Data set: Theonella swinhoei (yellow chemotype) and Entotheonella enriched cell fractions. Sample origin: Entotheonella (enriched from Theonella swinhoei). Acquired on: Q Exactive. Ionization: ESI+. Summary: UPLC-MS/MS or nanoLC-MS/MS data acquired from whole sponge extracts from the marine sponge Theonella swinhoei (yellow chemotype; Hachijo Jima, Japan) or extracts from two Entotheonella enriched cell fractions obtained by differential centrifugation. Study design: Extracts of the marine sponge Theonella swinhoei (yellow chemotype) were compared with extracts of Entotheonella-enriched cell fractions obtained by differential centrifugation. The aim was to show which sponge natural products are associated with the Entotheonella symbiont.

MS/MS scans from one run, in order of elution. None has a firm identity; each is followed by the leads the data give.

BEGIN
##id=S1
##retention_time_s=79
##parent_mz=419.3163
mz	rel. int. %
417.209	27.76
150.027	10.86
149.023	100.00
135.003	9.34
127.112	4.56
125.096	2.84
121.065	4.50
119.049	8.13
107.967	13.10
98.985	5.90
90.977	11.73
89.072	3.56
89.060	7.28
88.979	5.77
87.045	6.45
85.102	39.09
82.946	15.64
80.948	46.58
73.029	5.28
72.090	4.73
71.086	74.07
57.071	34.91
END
Fragments with one fitting formula: 89.060 C4H9O2+, 87.045 C4H7O2+, 85.102 C6H13+, 73.029 C3H5O2+, 71.086 C5H11+. No confident formula. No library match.

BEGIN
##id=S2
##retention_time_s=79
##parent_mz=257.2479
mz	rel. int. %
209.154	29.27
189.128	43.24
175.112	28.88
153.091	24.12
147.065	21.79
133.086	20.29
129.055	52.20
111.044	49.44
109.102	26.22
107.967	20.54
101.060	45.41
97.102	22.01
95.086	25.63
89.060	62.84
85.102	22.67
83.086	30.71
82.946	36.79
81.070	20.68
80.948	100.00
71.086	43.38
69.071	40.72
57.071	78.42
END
Fragments with one fitting formula: 101.060 C5H9O2+, 97.102 C7H13+, 89.060 C4H9O2+, 85.102 C6H13+, 83.086 C6H11+, 71.086 C5H11+, 69.071 C5H9+. No confident formula. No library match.

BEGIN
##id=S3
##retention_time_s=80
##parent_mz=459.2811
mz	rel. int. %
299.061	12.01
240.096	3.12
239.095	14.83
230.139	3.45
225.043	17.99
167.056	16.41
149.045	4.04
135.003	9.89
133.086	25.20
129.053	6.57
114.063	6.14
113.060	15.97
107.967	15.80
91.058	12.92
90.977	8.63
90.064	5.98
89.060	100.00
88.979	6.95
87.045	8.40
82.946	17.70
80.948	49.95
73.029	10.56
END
Fragments with one fitting formula: 113.060 C6H9O2+, 89.060 C4H9O2+, 87.045 C4H7O2+, 73.029 C3H5O2+. No confident formula. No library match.

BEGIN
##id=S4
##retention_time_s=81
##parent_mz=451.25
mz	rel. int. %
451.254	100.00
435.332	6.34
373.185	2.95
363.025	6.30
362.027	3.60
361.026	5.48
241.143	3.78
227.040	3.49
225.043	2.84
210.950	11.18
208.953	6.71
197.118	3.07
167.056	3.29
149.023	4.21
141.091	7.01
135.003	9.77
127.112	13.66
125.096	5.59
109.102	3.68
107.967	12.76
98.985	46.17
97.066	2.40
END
Fragments with one fitting formula: 127.112 C8H15O+, 125.096 C8H13O+, 109.102 C8H13+, 97.066 C6H9O+. No confident formula. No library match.

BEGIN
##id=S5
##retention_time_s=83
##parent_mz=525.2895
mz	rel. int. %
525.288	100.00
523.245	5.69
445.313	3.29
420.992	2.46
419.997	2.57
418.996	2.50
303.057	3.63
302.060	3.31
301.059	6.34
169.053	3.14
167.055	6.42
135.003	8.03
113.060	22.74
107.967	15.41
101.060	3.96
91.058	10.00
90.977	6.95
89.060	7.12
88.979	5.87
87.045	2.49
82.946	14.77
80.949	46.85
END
Fragments with one fitting formula: 113.060 C6H9O2+, 101.060 C5H9O2+, 89.060 C4H9O2+, 87.045 C4H7O2+. No confident formula. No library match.

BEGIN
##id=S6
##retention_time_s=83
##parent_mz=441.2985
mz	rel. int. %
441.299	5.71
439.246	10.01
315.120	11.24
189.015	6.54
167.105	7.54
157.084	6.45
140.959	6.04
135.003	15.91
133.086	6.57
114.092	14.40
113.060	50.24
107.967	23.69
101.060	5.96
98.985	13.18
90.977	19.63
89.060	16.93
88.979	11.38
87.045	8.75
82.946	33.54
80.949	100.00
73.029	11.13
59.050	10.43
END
Fragments with one fitting formula: 114.092 C6H12NO+, 113.060 C6H9O2+, 101.060 C5H9O2+, 89.060 C4H9O2+, 87.045 C4H7O2+, 73.029 C3H5O2+, 59.050 C3H7O+. No confident formula. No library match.

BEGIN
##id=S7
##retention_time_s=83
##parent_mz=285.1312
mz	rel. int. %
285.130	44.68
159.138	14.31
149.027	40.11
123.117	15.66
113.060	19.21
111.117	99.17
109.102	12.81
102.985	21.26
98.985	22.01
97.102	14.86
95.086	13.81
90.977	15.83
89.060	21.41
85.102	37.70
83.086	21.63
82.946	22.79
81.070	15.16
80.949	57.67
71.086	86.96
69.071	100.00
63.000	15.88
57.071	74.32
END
Fragments with one fitting formula: 123.117 C9H15+, 113.060 C6H9O2+, 111.117 C8H15+, 109.102 C8H13+, 97.102 C7H13+, 95.086 C7H11+, 89.060 C4H9O2+, 85.102 C6H13+, 83.086 C6H11+, 81.070 C6H9+, 71.086 C5H11+, 69.071 C5H9+. No confident formula. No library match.

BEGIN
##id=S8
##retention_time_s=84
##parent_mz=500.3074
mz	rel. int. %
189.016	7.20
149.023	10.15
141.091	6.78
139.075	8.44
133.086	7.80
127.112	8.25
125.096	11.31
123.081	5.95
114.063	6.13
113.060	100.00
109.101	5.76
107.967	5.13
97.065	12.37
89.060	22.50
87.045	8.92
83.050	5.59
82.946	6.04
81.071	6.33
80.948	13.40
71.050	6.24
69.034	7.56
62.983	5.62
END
Fragments with one fitting formula: 141.091 C8H13O2+, 125.096 C8H13O+, 123.081 C8H11O+, 113.060 C6H9O2+, 109.101 C8H13+, 97.065 C6H9O+, 89.060 C4H9O2+, 87.045 C4H7O2+, 83.050 C5H7O+, 81.071 C6H9+, 71.050 C4H7O+, 69.034 C4H5O+. No confident formula. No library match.

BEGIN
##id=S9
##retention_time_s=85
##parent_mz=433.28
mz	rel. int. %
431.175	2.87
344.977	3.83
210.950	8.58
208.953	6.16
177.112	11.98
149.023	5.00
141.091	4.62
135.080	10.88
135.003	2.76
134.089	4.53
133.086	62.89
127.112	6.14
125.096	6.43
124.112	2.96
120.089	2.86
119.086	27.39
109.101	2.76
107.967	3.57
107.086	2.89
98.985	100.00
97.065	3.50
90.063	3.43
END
Fragments with one fitting formula: 127.112 C8H15O+, 125.096 C8H13O+, 119.086 C9H11+. No confident formula. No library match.

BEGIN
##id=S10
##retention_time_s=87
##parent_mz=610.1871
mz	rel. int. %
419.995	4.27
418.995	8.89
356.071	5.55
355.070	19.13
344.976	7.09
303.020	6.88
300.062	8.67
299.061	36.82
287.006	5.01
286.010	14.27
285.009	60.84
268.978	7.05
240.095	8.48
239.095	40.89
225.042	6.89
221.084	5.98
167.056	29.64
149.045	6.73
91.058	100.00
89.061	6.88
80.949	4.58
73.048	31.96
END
Reads as siloxane background ion.

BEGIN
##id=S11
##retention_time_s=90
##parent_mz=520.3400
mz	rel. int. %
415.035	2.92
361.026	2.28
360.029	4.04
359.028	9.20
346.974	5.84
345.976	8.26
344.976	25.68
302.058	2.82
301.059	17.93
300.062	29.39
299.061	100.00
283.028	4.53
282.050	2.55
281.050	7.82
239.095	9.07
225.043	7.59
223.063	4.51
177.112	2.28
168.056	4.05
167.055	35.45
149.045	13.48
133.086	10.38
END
Reads as siloxane background ion.

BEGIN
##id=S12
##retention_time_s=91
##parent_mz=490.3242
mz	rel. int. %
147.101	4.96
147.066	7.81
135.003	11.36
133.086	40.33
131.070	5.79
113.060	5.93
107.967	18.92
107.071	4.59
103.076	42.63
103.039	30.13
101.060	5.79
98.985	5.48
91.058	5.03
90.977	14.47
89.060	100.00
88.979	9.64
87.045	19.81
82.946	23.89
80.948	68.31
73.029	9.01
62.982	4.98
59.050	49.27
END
Fragments with one fitting formula: 147.066 C6H11O4+, 113.060 C6H9O2+, 103.076 C5H11O2+, 103.039 C4H7O3+, 101.060 C5H9O2+, 89.060 C4H9O2+, 87.045 C4H7O2+, 73.029 C3H5O2+, 59.050 C3H7O+. No confident formula. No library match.

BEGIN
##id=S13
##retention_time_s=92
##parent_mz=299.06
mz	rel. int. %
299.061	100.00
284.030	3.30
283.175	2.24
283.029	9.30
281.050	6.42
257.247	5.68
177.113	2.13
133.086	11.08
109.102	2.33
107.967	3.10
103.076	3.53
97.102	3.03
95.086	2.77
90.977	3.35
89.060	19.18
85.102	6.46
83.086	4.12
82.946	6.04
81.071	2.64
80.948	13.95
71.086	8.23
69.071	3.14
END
Fragments with one fitting formula: 109.102 C8H13+, 103.076 C5H11O2+, 97.102 C7H13+, 95.086 C7H11+, 89.060 C4H9O2+, 85.102 C6H13+, 83.086 C6H11+, 81.071 C6H9+, 71.086 C5H11+, 69.071 C5H9+. No confident formula. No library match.

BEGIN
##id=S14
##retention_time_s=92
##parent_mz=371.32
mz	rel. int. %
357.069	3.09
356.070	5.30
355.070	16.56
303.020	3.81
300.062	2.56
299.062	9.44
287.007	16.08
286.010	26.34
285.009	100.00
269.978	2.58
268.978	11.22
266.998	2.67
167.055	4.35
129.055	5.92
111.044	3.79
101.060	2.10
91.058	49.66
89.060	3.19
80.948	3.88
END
Reads as siloxane background ion.

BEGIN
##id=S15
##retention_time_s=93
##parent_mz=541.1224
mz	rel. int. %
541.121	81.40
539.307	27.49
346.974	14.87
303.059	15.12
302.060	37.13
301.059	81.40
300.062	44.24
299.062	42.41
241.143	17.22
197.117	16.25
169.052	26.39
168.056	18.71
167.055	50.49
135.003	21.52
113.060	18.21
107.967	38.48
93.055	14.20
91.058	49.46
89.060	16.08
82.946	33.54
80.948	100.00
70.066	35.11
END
Fragments with one fitting formula: 113.060 C6H9O2+, 93.055 C3H9O3+, 89.060 C4H9O2+, 70.066 C4H8N+. No confident formula. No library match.

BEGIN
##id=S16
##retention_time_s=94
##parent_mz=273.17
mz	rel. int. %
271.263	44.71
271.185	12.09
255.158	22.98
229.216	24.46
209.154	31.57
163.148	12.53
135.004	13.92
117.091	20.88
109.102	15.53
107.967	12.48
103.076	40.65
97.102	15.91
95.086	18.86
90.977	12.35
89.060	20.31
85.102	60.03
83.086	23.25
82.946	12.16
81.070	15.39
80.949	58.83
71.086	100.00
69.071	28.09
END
Fragments with one fitting formula: 117.091 C6H13O2+, 109.102 C8H13+, 103.076 C5H11O2+, 97.102 C7H13+, 95.086 C7H11+, 89.060 C4H9O2+, 85.102 C6H13+, 83.086 C6H11+, 81.070 C6H9+, 71.086 C5H11+, 69.071 C5H9+. No confident formula. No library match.

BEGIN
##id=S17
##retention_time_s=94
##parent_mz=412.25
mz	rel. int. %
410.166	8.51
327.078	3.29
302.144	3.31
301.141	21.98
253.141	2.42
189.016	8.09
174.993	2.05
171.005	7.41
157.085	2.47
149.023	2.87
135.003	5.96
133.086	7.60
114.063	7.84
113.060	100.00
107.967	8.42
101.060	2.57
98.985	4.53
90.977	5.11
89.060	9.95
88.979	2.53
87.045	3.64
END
Fragments with one fitting formula: 113.060 C6H9O2+, 89.060 C4H9O2+. No confident formula. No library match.

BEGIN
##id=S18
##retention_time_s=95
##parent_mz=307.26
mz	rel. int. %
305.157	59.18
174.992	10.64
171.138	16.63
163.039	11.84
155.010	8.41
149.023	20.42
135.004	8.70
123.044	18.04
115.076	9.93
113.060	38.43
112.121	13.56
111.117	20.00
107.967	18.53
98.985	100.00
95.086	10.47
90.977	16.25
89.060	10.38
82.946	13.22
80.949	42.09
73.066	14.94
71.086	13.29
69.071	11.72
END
Fragments with one fitting formula: 115.076 C6H11O2+, 111.117 C8H15+, 95.086 C7H11+, 89.060 C4H9O2+, 73.066 C4H9O+, 71.086 C5H11+, 69.071 C5H9+. No confident formula. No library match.

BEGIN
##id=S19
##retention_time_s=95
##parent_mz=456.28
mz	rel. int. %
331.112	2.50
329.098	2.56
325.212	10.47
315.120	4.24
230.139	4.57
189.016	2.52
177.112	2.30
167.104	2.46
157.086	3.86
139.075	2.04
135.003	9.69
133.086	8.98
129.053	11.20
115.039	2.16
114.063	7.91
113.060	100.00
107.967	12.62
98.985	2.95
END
Fragments with one fitting formula: 113.060 C6H9O2+. No confident formula. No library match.

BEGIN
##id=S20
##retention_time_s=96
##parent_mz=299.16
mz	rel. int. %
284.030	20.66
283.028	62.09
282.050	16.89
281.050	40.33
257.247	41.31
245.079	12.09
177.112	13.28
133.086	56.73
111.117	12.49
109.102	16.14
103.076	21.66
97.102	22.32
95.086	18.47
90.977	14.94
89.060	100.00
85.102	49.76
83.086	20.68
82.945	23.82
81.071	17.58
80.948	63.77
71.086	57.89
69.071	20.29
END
Fragments with one fitting formula: 111.117 C8H15+, 109.102 C8H13+, 103.076 C5H11O2+, 97.102 C7H13+, 95.086 C7H11+, 89.060 C4H9O2+, 85.102 C6H13+, 83.086 C6H11+, 81.071 C6H9+, 71.086 C5H11+, 69.071 C5H9+. No confident formula. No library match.

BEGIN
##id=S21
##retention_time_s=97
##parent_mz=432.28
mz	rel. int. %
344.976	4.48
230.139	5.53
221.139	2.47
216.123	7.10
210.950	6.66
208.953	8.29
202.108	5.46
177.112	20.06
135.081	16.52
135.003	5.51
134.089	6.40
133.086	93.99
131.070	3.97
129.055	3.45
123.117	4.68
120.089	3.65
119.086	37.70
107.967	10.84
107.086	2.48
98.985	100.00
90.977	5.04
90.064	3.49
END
Fragments with one fitting formula: 119.086 C9H11+. No confident formula. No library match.

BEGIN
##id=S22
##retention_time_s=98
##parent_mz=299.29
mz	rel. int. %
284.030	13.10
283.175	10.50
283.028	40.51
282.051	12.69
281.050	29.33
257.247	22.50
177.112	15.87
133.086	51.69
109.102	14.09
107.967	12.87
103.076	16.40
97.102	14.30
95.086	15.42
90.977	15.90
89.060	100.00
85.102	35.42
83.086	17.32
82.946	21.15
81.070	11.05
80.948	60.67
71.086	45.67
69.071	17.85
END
Fragments with one fitting formula: 97.102 C7H13+, 95.086 C7H11+, 89.060 C4H9O2+, 85.102 C6H13+, 83.086 C6H11+, 81.070 C6H9+, 71.086 C5H11+, 69.071 C5H9+. No confident formula. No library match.
